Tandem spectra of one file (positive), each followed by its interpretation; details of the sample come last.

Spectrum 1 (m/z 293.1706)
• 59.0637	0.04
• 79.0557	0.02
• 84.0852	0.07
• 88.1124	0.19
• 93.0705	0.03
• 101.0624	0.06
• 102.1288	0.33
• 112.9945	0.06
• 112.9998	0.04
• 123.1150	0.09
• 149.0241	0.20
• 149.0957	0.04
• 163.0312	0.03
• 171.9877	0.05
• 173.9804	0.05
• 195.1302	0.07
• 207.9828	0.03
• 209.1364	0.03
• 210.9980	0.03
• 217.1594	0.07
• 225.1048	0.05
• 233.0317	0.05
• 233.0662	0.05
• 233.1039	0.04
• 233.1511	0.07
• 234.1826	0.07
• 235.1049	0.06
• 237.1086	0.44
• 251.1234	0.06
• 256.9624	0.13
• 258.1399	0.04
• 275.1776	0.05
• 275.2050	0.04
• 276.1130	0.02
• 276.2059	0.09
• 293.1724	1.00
Precursor loses C3H6 to 251.1234, C4H8 to 237.1086. By mass alone: 93.0705 C7H9+, 88.1124 C5H14N+. Formula: undetermined. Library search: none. tR 3.3 min.

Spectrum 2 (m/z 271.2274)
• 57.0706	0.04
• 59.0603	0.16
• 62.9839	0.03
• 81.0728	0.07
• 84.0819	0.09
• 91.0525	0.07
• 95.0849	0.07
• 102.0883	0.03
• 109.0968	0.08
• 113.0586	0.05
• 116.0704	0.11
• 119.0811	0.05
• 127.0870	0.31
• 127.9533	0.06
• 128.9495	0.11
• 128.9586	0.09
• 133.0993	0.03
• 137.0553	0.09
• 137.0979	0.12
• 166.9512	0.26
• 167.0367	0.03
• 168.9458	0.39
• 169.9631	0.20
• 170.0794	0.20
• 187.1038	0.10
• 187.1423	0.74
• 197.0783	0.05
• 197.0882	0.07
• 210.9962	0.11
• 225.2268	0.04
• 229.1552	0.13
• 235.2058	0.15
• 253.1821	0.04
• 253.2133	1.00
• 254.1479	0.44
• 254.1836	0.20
Best ion formula, uncertain: C16H31O3+. tR 3.9 min.

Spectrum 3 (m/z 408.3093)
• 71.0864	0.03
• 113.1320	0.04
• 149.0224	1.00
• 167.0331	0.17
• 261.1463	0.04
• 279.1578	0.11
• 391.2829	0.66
Ion C24H42NO4+, likely [M+NH4]+ of C24H38O4; structure open. Class: Benzene and substituted derivatives. tR 4.2 min.
Assigned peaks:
149.0224 = C8H5O3+
167.0331 = C8H7O4+
279.1578 = C16H23O4+ (loss of C8H19N)
391.2829 = C24H39O4+ (loss of NH3)
Ranked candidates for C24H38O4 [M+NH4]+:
Bis(2-ethylhexyl) terephthalate, CCCCC(CC)COC(=O)c1ccc(C(=O)OCC(CC)CCCC)cc1 30%
bis(2-ethylhexyl) benzene-1,3-dicarboxylate, CCCCC(CC)COC(=O)c1cccc(C(=O)OCC(CC)CCCC)c1 9%
dioctyl benzene-1,4-dicarboxylate, CCCCCCCCOC(=O)c1ccc(C(=O)OCCCCCCCC)cc1 6%
bis(6-methylheptyl) benzene-1,3-dicarboxylate, CC(C)CCCCCOC(=O)c1cccc(C(=O)OCCCCCC(C)C)c1 4%
dioctyl benzene-1,3-dicarboxylate, CCCCCCCCOC(=O)c1cccc(C(=O)OCCCCCCCC)c1 4%
not listed 47%

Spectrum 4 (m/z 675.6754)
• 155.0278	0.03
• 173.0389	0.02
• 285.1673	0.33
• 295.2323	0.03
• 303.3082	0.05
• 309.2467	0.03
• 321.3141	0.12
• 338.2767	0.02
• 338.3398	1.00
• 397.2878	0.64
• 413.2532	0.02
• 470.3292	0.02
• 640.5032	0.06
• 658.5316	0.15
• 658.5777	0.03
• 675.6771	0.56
The ion is C44H87N2O2+. A better scan would help confirm this. tR 4.6 min.
Assigned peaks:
321.3141 = C22H41O+
338.3398 = C22H44NO+
675.6771 = precursor

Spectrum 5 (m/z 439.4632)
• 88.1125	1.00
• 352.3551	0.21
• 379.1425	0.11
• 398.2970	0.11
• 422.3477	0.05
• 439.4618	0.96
Ion C28H59N2O+, likely [M]+ of C28H59N2O; structure open. tR 5.3 min.
Assigned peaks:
88.1125 = C5H14N+
352.3551 = C23H46NO+ (loss of C5H13N)
439.4618 = precursor

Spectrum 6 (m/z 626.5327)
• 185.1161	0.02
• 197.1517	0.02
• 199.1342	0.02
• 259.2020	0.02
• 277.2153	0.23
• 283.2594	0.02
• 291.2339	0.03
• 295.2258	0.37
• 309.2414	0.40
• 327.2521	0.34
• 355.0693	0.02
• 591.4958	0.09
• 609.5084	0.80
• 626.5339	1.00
Precursor loses NH3 to 609.5084, H2O + NH3 to 591.4958. Formula: undetermined. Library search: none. tR 6.5 min.

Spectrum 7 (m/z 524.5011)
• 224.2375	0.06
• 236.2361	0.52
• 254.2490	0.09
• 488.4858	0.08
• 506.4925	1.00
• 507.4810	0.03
Probably Cer 33:1;O2, C33H65NO3, as [M+H]+. tR 6.6 min.
Assigned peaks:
224.2375 = C15H30N+
236.2361 = C16H30N+
254.2490 = C16H32NO+
506.4925 = C33H64NO2+ (loss of H2O)

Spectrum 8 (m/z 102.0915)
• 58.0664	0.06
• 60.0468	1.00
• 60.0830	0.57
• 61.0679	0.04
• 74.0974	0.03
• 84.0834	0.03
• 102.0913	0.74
Best ion formula, uncertain: C5H12NO+. tR 6.7 min.

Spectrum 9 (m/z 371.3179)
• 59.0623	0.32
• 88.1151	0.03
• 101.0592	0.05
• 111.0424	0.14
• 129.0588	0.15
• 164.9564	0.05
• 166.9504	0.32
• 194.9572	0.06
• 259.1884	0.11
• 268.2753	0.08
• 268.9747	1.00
Best ion formula, uncertain: C22H43O4+. This spectrum alone may not be enough to confirm it. Some main peaks are unassigned, so the spectrum may be mixed. tR 6.8 min.

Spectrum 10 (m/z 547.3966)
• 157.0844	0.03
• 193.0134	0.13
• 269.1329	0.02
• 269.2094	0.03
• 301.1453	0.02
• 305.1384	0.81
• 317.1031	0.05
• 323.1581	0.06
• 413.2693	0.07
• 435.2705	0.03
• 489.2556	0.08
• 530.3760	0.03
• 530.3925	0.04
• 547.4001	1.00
Ion C33H55O6+, likely [M+H]+ of C33H54O6; structure open. Class: Benzene and substituted derivatives. tR 6.9 min.
Assigned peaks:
193.0134 = C9H5O5+
305.1384 = C17H21O5+
547.4001 = precursor
Ranked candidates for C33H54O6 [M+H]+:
trioctyl benzene-1,2,4-tricarboxylate, CCCCCCCCOC(=O)c1ccc(C(=O)OCCCCCCCC)c(C(=O)OCCCCCCCC)c1 18%
Tris(2-ethylhexyl)trimellitate, CCCCC(CC)COC(=O)c1ccc(C(=O)OCC(CC)CCCC)c(C(=O)OCC(CC)CCCC)c1 12%
tris(6-methylheptyl) benzene-1,2,4-tricarboxylate, CC(C)CCCCCOC(=O)c1ccc(C(=O)OCCCCCC(C)C)c(C(=O)OCCCCCC(C)C)c1 8%
trioctan-2-yl benzene-1,2,4-tricarboxylate, CCCCCCC(C)OC(=O)c1ccc(C(=O)OC(C)CCCCCC)c(C(=O)OC(C)CCCCCC)c1 4%
not listed 58%

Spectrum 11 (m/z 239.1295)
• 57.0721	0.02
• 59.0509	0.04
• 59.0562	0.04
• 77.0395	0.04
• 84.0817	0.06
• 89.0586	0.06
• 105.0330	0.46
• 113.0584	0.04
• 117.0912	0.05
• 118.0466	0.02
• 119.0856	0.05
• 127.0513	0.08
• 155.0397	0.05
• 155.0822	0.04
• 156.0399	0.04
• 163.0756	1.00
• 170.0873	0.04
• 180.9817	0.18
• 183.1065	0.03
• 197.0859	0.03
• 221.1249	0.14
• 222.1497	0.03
By mass alone: 119.0856 C9H11+, 89.0586 C4H9O2+, 84.0817 C5H10N+. Formula: undetermined. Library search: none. tR 7.1 min.

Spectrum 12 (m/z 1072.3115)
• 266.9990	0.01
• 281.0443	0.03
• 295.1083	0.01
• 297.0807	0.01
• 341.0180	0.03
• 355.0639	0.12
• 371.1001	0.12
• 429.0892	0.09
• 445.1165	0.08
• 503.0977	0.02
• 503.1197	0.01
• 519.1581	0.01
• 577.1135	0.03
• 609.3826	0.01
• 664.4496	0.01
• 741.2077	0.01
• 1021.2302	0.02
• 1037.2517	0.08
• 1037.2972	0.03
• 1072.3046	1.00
Likely siloxane background ion. tR 7.7 min.

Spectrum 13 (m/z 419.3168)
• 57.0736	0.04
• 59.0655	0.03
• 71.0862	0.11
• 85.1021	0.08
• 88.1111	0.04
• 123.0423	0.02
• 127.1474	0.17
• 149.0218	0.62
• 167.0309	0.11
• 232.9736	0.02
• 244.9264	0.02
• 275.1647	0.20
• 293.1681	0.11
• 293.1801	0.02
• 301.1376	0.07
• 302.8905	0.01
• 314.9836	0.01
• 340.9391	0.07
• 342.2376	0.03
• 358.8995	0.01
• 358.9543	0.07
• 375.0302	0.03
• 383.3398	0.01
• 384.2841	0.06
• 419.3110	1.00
By mass alone: 127.1474 C9H19+, 88.1111 C5H14N+, 85.1021 C6H13+, 71.0862 C5H11+. Formula: undetermined. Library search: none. tR 7.7 min.

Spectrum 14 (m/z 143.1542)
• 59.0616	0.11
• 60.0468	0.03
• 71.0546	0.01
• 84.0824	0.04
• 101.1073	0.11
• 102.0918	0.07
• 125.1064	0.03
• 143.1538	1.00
Best ion formula, uncertain: C8H19N2+. This ion alone may not settle the call. tR 7.9 min.

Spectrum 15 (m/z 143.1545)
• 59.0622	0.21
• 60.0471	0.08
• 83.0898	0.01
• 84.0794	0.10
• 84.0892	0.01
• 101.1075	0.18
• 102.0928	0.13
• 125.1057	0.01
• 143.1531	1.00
Ion C8H19N2+, likely [M+H]+ of C8H18N2; structure open. tR 9.4 min.

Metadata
Sample metadata: method: positive mode QTOF; material: lipid standards; run type: standard
Study: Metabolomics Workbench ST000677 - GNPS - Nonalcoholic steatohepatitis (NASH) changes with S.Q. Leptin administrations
